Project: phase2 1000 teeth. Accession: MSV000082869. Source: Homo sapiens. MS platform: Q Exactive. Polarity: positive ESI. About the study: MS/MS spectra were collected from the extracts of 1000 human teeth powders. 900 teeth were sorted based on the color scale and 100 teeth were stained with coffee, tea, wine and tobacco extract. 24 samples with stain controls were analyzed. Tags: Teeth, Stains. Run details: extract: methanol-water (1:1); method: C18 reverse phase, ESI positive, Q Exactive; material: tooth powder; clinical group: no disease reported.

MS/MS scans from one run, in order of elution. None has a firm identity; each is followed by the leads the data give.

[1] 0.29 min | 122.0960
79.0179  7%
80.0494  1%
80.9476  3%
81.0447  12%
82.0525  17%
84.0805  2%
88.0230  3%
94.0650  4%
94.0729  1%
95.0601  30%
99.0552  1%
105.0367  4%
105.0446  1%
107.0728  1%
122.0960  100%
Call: Best ion formula, uncertain: C8H12N+.

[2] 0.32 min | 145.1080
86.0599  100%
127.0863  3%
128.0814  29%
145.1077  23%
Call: [M+H]+ of C5H12N4O, probably 4-guanidinobutanamide, NC(=O)CCCN=C(N)N. Class: Carboxylic acids and derivatives.
Assigned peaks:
m/z 145.1077 C5H13N4O+ (precursor)
m/z 128.0814 C5H10N3O+ (loss of NH3)
m/z 86.0599 C4H8NO+ (loss of CH5N3)
Chance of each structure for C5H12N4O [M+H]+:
0.86 4-guanidinobutanamide, NC(=O)CCCN=C(N)N
0.04 4-(hydrazinylmethylideneamino)butanamide, NN=CNCCCC(N)=O
0.10 other

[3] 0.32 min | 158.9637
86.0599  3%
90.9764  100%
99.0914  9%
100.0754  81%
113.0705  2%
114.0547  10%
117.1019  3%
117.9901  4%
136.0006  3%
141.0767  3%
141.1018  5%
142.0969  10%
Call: Unknown.

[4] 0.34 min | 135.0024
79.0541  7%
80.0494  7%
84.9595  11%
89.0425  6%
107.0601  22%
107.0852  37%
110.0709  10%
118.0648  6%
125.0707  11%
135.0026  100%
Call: No confident match or formula.

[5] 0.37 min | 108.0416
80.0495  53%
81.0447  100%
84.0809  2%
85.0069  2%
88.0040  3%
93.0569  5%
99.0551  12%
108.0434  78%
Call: Unknown.

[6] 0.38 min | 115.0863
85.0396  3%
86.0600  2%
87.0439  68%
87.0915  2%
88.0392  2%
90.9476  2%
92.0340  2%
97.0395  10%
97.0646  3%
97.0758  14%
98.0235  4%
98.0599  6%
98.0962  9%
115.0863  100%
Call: Ion C5H11N2O+, likely [M+H]+ of C5H10N2O; structure open.

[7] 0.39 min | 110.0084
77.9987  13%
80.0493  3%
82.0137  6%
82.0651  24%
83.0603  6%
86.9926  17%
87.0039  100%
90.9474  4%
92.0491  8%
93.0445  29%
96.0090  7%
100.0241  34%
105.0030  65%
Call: Probably not a sample metabolite as such: magnesium adduct ion, MgC3H4NO2+.

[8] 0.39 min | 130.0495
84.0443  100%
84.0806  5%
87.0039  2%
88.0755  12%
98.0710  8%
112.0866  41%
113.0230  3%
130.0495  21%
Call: [M+H]+ of C5H7NO3, probably Pyroglutamic acid, O=C1CCC(C(=O)O)N1. Class: Carboxylic acids and derivatives.
Assigned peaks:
m/z 130.0495 C5H8NO3+ (precursor)
m/z 84.0443 C4H6NO+ (loss of CH2O2)
Chance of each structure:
0.76 Pyroglutamic acid, O=C1CCC(C(=O)O)N1 as [M+H]+
0.05 glutamic acid, NC(CCC(=O)O)C(=O)O as [M+H-H2O]+
0.19 other

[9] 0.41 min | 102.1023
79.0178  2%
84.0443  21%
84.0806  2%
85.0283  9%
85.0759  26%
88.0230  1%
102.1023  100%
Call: Ion C4H12N3+, likely [M+H]+ of C4H11N3; structure open.

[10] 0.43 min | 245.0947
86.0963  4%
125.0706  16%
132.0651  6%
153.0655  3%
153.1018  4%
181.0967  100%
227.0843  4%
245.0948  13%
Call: [M+H]+ of C10H16N2O3S; a weak lead is Cyclo(L-Pro-OMet), C[S+]([O-])CCC1NC(=O)C2CCCN2C1=O or something close to it. Class: Carboxylic acids and derivatives.
Assigned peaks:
m/z 245.0948 C10H17N2O3S+ (precursor)
m/z 227.0843 C10H15N2O2S+ (loss of H2O)
m/z 181.0967 C9H13N2O2+ (loss of CH4OS)
m/z 132.0651 C5H10NO3+
m/z 125.0706 C6H9N2O+
Chance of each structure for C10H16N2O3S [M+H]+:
0.61 Cyclo(L-Pro-OMet), C[S+]([O-])CCC1NC(=O)C2CCCN2C1=O
0.39 other

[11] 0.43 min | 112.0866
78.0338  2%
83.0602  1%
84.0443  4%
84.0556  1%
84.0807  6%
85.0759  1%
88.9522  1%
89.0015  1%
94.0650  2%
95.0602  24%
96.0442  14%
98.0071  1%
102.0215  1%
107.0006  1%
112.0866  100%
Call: Ion C5H10N3+, likely [M+H]+ of C5H9N3; structure open.

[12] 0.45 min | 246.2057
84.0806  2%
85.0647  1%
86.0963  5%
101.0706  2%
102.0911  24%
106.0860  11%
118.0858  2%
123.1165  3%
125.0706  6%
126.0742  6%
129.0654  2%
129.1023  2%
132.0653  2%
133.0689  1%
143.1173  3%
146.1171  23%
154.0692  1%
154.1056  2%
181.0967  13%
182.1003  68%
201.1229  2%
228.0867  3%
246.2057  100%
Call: Ion formula C13H28NO3+; adduct and structure open.

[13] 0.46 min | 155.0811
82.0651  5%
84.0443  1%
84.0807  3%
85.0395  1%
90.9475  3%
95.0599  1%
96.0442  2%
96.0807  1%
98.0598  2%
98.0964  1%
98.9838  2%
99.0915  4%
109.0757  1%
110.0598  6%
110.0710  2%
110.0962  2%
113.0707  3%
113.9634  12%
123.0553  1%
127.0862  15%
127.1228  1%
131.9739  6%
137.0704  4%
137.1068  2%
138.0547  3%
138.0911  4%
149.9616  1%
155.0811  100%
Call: Ion C7H11N2O2+, likely [M+H]+ of C7H10N2O2; structure open.
Assigned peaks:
m/z 155.0811 C7H11N2O2+ (precursor)
m/z 138.0547 C7H8NO2+ (loss of NH3)
m/z 137.0704 C7H9N2O+ (loss of H2O)
m/z 127.0862 C6H11N2O+ (loss of CO)
m/z 123.0553 C6H7N2O+ (loss of CH4O)
m/z 113.0707 C5H9N2O+ (loss of C2H2O)
m/z 110.0598 C6H8NO+ (loss of CH3NO)
m/z 109.0757 C6H9N2+ (loss of CH2O2)
m/z 99.0915 C5H11N2+ (loss of C2O2)
m/z 98.0598 C5H8NO+ (loss of C2H3NO)
m/z 96.0807 C6H10N+ (loss of CHNO2)
m/z 96.0442 C5H6NO+ (loss of C2H5NO)
m/z 95.0599 C5H7N2+ (loss of C2H4O2)
m/z 85.0395 C3H5N2O+ (loss of C4H6O)
m/z 84.0807 C5H10N+ (loss of C2HNO2)
m/z 84.0443 C4H6NO+ (loss of C3H5NO)
m/z 82.0651 C5H8N+ (loss of C2H3NO2)
Chance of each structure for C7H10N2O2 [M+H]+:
0.49 Cyclo-prolylglycine, O=C1NCC(=O)N2CCCC12
0.51 other

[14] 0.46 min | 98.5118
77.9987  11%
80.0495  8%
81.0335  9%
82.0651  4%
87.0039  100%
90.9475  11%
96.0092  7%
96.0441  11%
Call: No annotation.

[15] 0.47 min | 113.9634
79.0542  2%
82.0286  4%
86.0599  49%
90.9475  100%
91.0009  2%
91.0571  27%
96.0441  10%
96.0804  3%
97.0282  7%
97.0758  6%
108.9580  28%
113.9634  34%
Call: No annotation.
